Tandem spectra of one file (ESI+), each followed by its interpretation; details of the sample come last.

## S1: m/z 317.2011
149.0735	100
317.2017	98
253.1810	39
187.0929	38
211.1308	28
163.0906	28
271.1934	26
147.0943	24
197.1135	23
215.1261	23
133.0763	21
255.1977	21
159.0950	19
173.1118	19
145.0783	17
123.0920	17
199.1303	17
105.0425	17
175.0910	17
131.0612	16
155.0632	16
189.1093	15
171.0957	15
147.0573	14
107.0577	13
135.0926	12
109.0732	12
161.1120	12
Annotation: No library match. No formula scored well. By mass alone: 133.0763 C8H9N2+, 123.0920 C7H11N2+. RT = 4.8 min

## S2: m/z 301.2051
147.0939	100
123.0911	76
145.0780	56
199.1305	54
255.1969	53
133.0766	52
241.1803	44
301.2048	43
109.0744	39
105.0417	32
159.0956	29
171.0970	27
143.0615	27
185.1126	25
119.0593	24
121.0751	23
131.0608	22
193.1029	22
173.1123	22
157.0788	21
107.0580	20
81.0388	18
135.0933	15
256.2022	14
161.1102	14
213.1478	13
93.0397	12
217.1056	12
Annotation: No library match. No formula scored well. RT = 5.0 min

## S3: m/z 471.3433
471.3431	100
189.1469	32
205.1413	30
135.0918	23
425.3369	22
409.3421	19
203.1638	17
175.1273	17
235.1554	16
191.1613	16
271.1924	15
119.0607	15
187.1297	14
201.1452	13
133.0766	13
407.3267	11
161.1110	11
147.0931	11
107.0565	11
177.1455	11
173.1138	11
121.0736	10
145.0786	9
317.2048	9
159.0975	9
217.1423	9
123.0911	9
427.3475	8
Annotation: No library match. No formula scored well. Mass differences fit CH2O2 to 425.3369, CH2O2 + H2O to 407.3267. By mass alone: 135.0918 C8H11N2+, 119.0607 C7H7N2+. RT = 5.2 min

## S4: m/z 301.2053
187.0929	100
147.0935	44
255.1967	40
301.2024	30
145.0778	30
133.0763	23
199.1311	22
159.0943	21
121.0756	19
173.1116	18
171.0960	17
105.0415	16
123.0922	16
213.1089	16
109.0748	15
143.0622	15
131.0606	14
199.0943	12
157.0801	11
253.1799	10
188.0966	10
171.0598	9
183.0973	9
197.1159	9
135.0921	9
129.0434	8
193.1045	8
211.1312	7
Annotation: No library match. No formula scored well. RT = 5.0 min

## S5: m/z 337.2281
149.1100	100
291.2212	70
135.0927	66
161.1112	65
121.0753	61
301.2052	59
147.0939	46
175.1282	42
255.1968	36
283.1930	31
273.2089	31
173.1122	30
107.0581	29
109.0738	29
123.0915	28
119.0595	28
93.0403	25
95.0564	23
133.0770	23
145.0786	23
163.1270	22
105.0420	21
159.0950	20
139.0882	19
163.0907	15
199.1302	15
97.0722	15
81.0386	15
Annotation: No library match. No formula scored well. Mass differences fit 2 H2O to 301.2052, CH2O2 to 291.2212. By mass alone: 123.0915 C7H11N2+. RT = 4.7 min

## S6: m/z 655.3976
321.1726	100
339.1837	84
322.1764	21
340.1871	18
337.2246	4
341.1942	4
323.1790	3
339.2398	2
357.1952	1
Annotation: Best ion formula, uncertain: C40H56NaO6+. RT = 4.8 min

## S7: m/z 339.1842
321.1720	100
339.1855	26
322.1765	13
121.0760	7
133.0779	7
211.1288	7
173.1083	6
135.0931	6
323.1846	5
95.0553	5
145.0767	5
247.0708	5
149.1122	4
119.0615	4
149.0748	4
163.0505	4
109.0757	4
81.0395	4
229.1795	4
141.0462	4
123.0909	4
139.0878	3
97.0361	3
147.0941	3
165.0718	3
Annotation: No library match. Candidate ion formulas, none certain: C18H28ClN2O2+, score 0.32. Mass differences fit H2O to 321.1720. By mass alone: 121.0760 C7H9N2+. RT = 4.8 min

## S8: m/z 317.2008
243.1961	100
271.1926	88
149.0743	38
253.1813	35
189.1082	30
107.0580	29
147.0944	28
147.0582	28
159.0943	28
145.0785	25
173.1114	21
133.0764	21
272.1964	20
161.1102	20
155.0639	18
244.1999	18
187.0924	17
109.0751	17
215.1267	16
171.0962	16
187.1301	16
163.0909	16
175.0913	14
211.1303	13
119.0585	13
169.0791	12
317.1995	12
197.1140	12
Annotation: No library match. No formula scored well. By mass alone: 133.0764 C8H9N2+. RT = 5.1 min

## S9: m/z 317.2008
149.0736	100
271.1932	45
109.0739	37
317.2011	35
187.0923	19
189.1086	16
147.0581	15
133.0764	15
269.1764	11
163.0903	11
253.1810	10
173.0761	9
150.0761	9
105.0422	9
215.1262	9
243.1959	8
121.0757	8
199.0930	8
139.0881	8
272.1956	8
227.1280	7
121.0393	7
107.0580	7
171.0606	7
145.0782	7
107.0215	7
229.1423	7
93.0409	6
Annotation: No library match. No formula scored well. By mass alone: 133.0764 C8H9N2+, 121.0757 C7H9N2+. RT = 5.0 min

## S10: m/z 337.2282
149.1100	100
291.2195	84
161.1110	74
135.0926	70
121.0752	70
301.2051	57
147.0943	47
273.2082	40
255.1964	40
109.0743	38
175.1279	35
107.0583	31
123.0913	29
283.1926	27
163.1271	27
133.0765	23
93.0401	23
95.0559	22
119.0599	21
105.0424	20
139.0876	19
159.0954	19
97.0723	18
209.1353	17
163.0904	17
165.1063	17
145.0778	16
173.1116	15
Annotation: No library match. No formula scored well. By mass alone: 133.0765 C8H9N2+, 123.0913 C7H11N2+. RT = 4.7 min

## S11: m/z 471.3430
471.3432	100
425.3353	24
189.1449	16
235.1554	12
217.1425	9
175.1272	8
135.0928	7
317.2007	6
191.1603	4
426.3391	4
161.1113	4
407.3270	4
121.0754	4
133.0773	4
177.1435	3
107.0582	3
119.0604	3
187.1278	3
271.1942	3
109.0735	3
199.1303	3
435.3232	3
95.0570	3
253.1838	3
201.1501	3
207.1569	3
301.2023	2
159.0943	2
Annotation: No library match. No formula scored well. Mass differences fit CH2O2 + H2O to 407.3270. By mass alone: 119.0604 C7H7N2+. RT = 5.2 min

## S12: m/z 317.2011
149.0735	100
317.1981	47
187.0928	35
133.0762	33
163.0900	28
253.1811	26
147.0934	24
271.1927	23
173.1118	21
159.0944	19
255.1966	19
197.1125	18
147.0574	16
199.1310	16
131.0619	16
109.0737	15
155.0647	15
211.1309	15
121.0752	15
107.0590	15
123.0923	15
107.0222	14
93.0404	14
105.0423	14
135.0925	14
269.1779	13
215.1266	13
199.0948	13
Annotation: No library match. No formula scored well. By mass alone: 133.0762 C8H9N2+. RT = 4.8 min

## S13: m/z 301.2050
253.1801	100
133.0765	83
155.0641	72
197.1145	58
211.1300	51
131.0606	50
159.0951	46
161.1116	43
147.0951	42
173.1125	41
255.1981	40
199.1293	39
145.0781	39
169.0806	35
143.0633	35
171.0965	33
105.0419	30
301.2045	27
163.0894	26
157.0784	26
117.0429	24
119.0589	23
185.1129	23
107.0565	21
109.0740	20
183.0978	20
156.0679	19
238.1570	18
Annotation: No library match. No formula scored well. Mass differences fit CH2O2 to 255.1981. RT = 4.7 min

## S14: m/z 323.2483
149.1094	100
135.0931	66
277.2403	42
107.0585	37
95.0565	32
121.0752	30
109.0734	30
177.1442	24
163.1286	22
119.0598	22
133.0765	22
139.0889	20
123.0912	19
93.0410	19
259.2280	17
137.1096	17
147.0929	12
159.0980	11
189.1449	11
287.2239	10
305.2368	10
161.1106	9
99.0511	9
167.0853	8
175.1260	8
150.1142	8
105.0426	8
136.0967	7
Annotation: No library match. No formula scored well. By mass alone: 133.0765 C8H9N2+, 123.0912 C7H11N2+. RT = 4.9 min

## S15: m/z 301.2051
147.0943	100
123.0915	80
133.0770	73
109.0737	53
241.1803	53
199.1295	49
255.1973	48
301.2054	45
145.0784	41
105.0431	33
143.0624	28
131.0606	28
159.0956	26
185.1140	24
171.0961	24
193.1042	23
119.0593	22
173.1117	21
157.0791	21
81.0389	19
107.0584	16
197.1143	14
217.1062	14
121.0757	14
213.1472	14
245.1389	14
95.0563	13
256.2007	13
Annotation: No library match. No formula scored well. By mass alone: 123.0915 C7H11N2+. RT = 5.1 min

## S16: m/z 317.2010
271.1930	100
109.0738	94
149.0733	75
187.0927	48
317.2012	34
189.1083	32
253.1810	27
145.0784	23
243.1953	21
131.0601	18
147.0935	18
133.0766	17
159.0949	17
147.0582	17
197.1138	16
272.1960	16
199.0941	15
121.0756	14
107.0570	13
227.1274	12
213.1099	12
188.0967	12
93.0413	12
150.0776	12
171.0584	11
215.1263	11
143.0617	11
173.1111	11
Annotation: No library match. No formula scored well. By mass alone: 131.0601 C8H7N2+, 121.0756 C7H9N2+. RT = 5.0 min

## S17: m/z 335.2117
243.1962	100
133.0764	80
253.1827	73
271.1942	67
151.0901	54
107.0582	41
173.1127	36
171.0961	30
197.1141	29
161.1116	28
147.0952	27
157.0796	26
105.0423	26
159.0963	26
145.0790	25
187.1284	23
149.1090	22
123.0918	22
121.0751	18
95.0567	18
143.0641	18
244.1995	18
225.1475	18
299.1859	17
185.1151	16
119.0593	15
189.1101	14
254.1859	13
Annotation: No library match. No formula scored well. Mass differences fit CH2O2 + H2O to 271.1942. By mass alone: 133.0764 C8H9N2+, 123.0918 C7H11N2+. RT = 5.2 min

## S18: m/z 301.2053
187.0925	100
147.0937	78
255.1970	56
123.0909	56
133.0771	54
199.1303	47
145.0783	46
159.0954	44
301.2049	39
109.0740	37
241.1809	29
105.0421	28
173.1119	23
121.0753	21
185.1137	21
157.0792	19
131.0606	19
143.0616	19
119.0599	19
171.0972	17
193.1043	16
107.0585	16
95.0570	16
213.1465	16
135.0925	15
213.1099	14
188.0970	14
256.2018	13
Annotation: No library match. No formula scored well. RT = 5.0 min

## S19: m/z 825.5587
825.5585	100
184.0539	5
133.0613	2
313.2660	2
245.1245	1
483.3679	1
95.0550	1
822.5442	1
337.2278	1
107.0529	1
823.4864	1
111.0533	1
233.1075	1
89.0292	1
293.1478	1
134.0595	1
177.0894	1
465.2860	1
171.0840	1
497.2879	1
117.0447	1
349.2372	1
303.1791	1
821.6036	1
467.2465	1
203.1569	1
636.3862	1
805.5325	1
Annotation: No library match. No formula scored well. By mass alone: 134.0595 C8H8NO+, 117.0447 C7H5N2+. RT = 5.3 min

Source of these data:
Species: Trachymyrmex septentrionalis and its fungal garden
MS platform: impact HD
Material: fungus garden
Latitude and longitude as deposited: 39.78 N, 74.63 W
Extract: dichloromethane:methanol 2:1
Study: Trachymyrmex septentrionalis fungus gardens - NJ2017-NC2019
